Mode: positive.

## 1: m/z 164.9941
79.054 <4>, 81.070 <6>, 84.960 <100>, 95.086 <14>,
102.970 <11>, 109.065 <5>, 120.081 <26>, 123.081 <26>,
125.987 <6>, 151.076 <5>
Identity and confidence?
No formula scored well. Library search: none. Elutes at 1.7 min.

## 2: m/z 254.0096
90.977 <13>, 128.875 <4>, 129.963 <4>, 167.086 <6>,
174.053 <100> "C8H9NNaO2+ (loss of SO3)", 175.056 <7>, 183.913 <5>, 213.923 <36>,
231.934 <4>, 254.010 <22> "C8H9NNaO5S+ (precursor)"
What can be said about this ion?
[M+Na]+ of C8H9NO5S, probably Paracetamol sulfate, CC(=O)Nc1ccc(OS(=O)(=O)O)cc1. Class: Organic sulfuric acids and derivatives. This ion alone may not settle the call. Elutes at 1.6 min.

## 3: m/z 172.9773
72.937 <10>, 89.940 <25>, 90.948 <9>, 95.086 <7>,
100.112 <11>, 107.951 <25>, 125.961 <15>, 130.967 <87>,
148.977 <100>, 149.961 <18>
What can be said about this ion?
Likely inorganic or metal-containing ion. Elutes at 1.8 min.

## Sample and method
Organism or sample type: Homo sapiens
Instrument: Q Exactive
Study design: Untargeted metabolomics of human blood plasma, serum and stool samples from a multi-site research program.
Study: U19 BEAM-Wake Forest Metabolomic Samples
Keywords: Serum, Plasma, Fecal
MassIVE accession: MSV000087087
